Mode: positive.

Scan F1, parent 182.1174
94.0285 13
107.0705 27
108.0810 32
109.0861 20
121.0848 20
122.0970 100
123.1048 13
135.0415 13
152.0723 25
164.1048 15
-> Best ion formula, uncertain: C10H16NO2+. Observed at 332 s.

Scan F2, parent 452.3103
110.0720 28 C5H8N3+
156.0768 35 C6H10N3O2+
180.1020 8 C10H14NO2+
325.1532 5
329.1464 9
406.3051 35 C23H40N3O3+ (loss of CH2O2)
407.3072 10
408.3197 7
450.2974 6
452.3095 100 C24H42N3O5+ (precursor)
-> Likely formula C24H41N3O5 ([M+H]+, ion C24H42N3O5+). Observed at 340 s.
Possible structures for C24H41N3O5 [M+H]+ (probability): O=C(O)CCCCCCCCCCCCCCCCC(=O)NC(Cc1cnc[nH]1)C(=O)O (in silico): 11%; CCCCCCCCC(O)C1CCC(CCCCC(=O)NC(Cc2cnc[nH]2)C(=O)O)O1 (in silico): 3%; something else: 86%

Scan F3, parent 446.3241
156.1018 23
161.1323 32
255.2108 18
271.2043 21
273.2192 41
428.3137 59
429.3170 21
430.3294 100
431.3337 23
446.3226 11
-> Composition C27H44NO4+; not identified further. Observed at 335 s.

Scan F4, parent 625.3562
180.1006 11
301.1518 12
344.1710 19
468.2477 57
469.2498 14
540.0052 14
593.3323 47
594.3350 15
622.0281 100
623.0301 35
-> Likely formula C34H48N4O7 ([M+H]+, ion C34H49N4O7+). Observed at 332 s.

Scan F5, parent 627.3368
180.1007 38 C8H12N4O+•
303.1680 27
344.1725 42 C19H24N2O4+•
377.1690 100 C19H25N2O6+
466.2325 28 C26H32N3O5+
468.2477 91 C26H34N3O5+
469.2520 38
484.2448 31 C26H34N3O6+
502.2535 69 C26H36N3O7+
593.3321 66
-> Likely formula C33H46N4O8 ([M+H]+, ion C33H47N4O8+). Class: Tetrapyrroles and derivatives. Observed at 338 s.

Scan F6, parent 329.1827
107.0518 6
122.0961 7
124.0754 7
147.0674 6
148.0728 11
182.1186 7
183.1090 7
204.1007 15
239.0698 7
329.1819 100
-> By mass alone: 124.0754 C7H10NO+, 122.0961 C8H12N+. Observed at 332 s.

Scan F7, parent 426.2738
126.0940 9
164.1080 8
180.1002 18
272.1511 9
282.1121 13 C17H16NO3+
300.1781 14
301.1898 100 C18H25N2O2+
302.1908 29
303.1640 9
426.2731 59 C25H36N3O3+ (precursor)
-> Best ion formula, uncertain: C25H36N3O3+. Observed at 337 s.

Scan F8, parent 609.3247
180.1016 100 C10H14NO2+
181.1043 13
301.1518 8
303.1693 47 C17H23N2O3+
304.1723 11
315.1329 11 C17H19N2O4+
317.1474 57 C14H23NO7+•
318.1520 12
468.2454 7
593.3342 8
-> Likely formula C33H44N4O7 ([M+H]+, ion C33H45N4O7+). Class: Tetrapyrroles and derivatives. Observed at 330 s.
Possible structures for C33H44N4O7 [M+H]+ (probability): CCC1=C(C)C(Cc2[nH]c(Cc3[nH]c(CC4NC(=O)C(C)=C4CCO)c(C)c3CCC(=O)O)c(CCC(=O)O)c2C)NC1=O: 30%; CC=C1C(=O)NC(Cc2[nH]c(Cc3[nH]c(=CC4NC(=O)C(C)C4CC)c(=CO)c3CCC(=O)O)c(CCC(=O)O)c2C)C1C: 4%; CCC1C(=O)NC(Cc2[nH]c(Cc3[nH]c(C=C4NC(=O)C(C)C4CC)c(C)c3CCC(=O)O)c(CCC(=O)O)c2C)C1=CO: 4%; something else: 62%

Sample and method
Sample origin: Homo sapiens
Mass spectrometer: maXis
This injection: method: aqueous extract, maXis; material: gastrointestinal mucosal biopsy or stool
Study: Human dataset
MassIVE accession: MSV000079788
